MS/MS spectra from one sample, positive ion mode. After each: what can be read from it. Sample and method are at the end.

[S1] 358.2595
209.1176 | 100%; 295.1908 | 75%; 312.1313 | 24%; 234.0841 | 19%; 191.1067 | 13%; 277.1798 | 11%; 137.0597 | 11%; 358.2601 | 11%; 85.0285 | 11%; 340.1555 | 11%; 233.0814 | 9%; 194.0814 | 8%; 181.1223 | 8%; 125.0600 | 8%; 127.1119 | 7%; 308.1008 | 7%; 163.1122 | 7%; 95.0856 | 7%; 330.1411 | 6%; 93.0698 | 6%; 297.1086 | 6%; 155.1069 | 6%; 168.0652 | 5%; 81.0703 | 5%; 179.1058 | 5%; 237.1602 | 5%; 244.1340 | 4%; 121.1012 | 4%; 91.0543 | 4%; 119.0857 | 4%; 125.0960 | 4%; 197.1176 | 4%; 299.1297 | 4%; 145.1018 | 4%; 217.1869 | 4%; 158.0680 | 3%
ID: Fragments with one fitting formula: 127.1119 C8H15O+, 125.0600 C7H9O2+, 95.0856 C7H11+, 93.0698 C7H9+, 85.0285 C4H5O2+. Tentative formulas, best first: C19H36NO5+ 0.12. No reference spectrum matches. tR 3.5 min.

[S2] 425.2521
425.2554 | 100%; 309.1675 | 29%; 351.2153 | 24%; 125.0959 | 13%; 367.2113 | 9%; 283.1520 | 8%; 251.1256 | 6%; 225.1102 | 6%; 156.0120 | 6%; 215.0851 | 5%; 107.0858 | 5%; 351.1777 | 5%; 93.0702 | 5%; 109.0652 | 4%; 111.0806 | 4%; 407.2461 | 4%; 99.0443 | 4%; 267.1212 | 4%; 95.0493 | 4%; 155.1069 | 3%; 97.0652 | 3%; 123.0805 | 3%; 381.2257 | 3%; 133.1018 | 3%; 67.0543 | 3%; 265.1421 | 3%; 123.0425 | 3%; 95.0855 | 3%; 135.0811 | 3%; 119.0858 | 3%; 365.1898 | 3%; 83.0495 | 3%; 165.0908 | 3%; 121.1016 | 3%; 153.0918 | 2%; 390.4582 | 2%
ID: Fragments with one fitting formula: 125.0959 C8H13O+, 111.0806 C7H11O+, 109.0652 C7H9O+, 107.0858 C8H11+, 93.0702 C7H9+. Tentative formulas, best first: C21H38NaO7+ 0.10. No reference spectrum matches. tR 3.3 min.

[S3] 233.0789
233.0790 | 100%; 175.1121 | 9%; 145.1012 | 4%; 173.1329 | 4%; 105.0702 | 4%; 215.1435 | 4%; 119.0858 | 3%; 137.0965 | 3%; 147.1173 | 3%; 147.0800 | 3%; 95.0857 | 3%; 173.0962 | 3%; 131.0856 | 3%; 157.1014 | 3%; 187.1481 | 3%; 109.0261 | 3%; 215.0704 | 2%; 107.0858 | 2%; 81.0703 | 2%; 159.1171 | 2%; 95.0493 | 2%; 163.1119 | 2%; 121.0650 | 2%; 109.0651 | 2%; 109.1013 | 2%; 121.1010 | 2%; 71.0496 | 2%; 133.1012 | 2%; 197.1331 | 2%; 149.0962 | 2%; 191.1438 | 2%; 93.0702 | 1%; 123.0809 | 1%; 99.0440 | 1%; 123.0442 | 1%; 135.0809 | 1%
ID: Peaks explained: 119.0858 C9H11+, 105.0702 C8H9+. Tentative composition C11H14NaO4+. Estimated probability 0.59. tR 3.3 min.

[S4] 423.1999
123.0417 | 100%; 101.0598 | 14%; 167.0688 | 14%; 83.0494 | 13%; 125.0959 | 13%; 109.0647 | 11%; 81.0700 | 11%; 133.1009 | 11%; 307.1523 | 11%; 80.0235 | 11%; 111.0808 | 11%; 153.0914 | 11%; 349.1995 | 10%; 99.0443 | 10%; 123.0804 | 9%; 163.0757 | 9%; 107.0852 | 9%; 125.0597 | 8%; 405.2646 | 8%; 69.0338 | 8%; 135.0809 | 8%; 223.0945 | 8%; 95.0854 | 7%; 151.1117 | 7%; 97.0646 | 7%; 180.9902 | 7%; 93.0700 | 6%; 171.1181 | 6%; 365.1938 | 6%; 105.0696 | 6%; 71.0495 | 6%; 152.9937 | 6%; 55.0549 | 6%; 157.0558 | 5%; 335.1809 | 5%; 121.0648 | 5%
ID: Precursor loses C2H2O3 to 349.1995. Tentative composition C20H32NaO8+. This ion alone may not settle the call. Estimated probability 0.59. tR 3.6 min.

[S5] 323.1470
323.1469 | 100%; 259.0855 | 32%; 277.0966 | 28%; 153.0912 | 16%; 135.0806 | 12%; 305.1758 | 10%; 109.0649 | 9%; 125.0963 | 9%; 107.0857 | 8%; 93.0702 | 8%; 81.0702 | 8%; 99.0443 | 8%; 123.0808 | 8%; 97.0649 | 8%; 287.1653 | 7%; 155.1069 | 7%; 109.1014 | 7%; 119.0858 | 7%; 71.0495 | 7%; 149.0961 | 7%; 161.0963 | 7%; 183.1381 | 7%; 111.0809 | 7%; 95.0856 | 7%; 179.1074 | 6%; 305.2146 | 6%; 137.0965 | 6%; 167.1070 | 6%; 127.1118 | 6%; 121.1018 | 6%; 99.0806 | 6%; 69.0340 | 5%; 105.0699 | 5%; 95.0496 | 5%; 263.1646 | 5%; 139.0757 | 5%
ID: The ion is C15H24NaO6+. This ion alone may not settle the call. Estimated probability 0.96. tR 3.3 min.

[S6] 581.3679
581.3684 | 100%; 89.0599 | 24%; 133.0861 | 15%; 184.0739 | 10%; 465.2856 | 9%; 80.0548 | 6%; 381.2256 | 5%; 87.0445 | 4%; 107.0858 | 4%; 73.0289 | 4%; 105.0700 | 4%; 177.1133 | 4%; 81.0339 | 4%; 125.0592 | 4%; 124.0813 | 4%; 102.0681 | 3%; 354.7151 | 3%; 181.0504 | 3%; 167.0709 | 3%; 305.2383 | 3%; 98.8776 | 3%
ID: Fragments with one fitting formula: 133.0861 C6H13O3+, 107.0858 C8H11+, 89.0599 C4H9O2+, 87.0445 C4H7O2+, 73.0289 C3H5O2+. Possible markers: 133.0861 (polyethylene glycol unit), 89.0599 (polyethylene glycol unit). No formula scored well. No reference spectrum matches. tR 3.5 min.

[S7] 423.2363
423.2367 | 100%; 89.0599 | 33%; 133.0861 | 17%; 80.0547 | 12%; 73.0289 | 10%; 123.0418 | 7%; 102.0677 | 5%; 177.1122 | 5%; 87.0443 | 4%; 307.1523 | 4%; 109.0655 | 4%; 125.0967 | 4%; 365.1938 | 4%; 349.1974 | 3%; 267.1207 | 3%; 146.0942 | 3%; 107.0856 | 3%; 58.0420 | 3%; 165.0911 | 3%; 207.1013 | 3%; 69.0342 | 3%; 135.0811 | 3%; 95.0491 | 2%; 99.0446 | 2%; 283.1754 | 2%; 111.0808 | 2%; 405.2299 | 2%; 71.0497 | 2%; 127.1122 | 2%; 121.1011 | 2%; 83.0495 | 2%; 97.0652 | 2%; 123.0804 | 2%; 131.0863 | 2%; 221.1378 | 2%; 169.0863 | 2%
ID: Tentative composition C21H36NaO7+. A better scan would help confirm this. Estimated probability 0.66. tR 3.3 min.

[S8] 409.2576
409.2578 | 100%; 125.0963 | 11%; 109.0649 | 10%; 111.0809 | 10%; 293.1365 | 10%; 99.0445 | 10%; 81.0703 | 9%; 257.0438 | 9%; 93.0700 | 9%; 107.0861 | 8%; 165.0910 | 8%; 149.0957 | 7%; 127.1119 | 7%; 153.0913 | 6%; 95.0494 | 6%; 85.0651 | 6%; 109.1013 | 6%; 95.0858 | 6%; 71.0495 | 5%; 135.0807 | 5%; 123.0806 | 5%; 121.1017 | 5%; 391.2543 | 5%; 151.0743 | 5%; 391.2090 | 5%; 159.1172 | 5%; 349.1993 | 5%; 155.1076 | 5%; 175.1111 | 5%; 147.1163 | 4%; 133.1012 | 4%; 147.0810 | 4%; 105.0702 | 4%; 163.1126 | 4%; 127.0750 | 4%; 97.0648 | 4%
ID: Fragment formulas: 125.0963 C8H13O+, 111.0809 C7H11O+, 109.0649 C7H9O+. Tentative composition C23H37O6+. Estimated probability 0.53. tR 3.5 min.

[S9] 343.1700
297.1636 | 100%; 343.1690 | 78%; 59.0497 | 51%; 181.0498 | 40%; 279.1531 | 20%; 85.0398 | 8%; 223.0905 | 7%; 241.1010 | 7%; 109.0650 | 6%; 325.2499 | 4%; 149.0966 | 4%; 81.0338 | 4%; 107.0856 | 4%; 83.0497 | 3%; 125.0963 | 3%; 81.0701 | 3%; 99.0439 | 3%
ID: Precursor loses CH2O2 to 297.1636, CH2O2 + H2O to 279.1531. Assigned ions: 297.1636 C15H25N2O2S+, 279.1531 C15H23N2OS+, 223.0905 C11H15N2OS+, 181.0498 C9H9O4+, 85.0398 C3H5N2O+, 59.0497 C3H7O+. Tentative composition C16H27N2O4S+. Estimated probability 0.73. tR 3.3 min.

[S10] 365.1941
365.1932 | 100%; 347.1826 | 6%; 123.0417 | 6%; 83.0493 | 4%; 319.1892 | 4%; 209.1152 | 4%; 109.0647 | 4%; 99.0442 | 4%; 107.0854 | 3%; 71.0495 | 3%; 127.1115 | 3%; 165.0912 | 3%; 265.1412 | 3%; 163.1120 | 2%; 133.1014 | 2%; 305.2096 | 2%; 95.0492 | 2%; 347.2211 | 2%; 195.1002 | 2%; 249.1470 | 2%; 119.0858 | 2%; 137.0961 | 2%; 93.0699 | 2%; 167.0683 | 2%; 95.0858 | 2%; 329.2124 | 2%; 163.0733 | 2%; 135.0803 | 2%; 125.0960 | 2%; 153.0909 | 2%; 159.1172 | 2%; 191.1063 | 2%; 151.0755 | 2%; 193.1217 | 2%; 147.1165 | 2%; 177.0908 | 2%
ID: Precursor loses H2O to 347.1826, CH2O2 to 319.1892. Ion C18H30NaO6+, likely [M+Na]+ of C18H30O6; structure open. A better scan would help confirm this. Estimated probability 0.83. tR 3.5 min.

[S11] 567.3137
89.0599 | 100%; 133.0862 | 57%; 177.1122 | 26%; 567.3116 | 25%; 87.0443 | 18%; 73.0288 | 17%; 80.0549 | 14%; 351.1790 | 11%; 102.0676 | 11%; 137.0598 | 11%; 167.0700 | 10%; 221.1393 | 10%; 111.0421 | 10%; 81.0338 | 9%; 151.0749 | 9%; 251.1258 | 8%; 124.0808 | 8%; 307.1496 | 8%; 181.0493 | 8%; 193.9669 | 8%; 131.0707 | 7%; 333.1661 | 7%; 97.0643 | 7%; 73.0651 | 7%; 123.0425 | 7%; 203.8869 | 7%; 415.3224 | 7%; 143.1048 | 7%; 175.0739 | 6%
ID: Fragments with one fitting formula: 133.0862 C6H13O3+, 89.0599 C4H9O2+, 87.0443 C4H7O2+, 81.0338 C5H5O+, 73.0288 C3H5O2+. Possible markers: 133.0862 (polyethylene glycol unit), 89.0599 (polyethylene glycol unit). Tentative formulas, best first: C28H48NaO10+ 0.27. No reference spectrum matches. tR 3.5 min.

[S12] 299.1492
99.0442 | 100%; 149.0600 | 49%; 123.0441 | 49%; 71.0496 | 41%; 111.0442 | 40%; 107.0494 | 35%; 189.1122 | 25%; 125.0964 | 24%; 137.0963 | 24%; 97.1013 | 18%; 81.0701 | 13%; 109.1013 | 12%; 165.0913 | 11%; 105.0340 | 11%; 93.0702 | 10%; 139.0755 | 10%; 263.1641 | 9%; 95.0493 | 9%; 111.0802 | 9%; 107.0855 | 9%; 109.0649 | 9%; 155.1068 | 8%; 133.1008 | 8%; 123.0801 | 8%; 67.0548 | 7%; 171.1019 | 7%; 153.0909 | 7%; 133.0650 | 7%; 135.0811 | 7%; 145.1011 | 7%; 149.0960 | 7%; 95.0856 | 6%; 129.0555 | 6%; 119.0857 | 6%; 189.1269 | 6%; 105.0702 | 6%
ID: Precursor loses C6H10O5 to 137.0963. Ion C15H23O6+, likely [M+H]+ of C15H22O6; structure open. Estimated probability 0.85. tR 3.4 min.
Ranked candidates for C15H22O6 [M+H]+: CC(=CCO)C(=O)OC1C(=O)C(CO)=CC(O)C1C(C)C: 0.14; something else: 0.86

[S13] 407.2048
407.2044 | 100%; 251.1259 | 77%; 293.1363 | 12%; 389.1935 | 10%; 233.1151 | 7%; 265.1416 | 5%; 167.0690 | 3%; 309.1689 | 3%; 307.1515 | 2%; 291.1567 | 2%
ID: Precursor loses H2O to 389.1935. Tentative composition C20H32NaO7+. A better scan would help confirm this. Estimated probability 0.68. tR 3.4 min.

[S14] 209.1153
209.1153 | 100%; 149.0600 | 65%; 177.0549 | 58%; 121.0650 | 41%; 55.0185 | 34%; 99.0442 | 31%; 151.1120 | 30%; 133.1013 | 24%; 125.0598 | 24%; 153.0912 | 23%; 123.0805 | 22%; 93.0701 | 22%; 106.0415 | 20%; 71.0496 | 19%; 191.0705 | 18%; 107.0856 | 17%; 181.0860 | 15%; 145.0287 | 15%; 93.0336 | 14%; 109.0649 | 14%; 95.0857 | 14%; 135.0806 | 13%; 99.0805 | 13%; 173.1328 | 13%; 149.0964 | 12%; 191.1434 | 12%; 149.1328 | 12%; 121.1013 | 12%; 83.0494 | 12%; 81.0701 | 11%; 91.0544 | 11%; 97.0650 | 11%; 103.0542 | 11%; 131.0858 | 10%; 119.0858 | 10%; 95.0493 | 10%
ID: Tentative composition C10H18NaO3+. This spectrum alone may not be enough to confirm it. Estimated probability 0.73. tR 3.3 min.

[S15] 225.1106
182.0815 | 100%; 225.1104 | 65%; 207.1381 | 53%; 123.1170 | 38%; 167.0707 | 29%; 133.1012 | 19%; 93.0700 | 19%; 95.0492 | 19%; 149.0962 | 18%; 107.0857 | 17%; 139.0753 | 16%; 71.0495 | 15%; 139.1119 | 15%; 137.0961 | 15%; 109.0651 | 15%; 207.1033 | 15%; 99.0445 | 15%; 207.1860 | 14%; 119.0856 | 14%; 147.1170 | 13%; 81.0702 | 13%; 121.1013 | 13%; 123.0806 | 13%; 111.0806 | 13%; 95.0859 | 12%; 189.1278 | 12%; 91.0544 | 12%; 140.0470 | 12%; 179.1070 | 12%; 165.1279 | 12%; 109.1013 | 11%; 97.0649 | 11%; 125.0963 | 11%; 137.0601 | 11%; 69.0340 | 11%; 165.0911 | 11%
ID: Fragment formulas: 133.1012 C10H13+, 123.1170 C9H15+, 93.0700 C7H9+. Tentative composition C10H18NaO4+. Estimated probability 0.76. tR 3.3 min.
Ranked candidates for C10H18O4 [M+Na]+: Sebacic acid, O=C(O)CCCCCCCCC(=O)O: 0.11; something else: 0.89

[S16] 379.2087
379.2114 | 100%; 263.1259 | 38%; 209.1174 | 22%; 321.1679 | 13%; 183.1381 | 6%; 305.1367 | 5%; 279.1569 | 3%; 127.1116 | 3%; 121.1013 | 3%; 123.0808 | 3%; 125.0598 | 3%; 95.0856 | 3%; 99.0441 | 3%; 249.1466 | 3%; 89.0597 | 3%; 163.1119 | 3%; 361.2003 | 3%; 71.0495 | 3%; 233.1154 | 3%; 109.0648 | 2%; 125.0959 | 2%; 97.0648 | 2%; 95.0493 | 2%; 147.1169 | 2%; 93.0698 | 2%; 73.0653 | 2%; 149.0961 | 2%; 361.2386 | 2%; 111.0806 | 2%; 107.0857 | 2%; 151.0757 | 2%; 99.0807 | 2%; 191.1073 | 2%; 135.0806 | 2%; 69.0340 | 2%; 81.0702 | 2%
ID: Fragments with one fitting formula: 127.1116 C8H15O+, 125.0598 C7H9O2+, 123.0808 C8H11O+, 121.1013 C9H13+, 95.0856 C7H11+. Tentative formulas, best first: C19H32NaO6+ 0.24. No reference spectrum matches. tR 3.3 min.

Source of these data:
Species: Homo sapiens
Acquired on: Q Exactive
Sample metadata: time: day 9; extract: methanol-water (4:1); method: C18 reverse phase, positive ESI, Q Exactive; material: saliva swab; treatment: bacteriophage therapy with antibiotics; clinical group: Staphylococcus aureus device infection
Study: Bacteriophage
Keywords: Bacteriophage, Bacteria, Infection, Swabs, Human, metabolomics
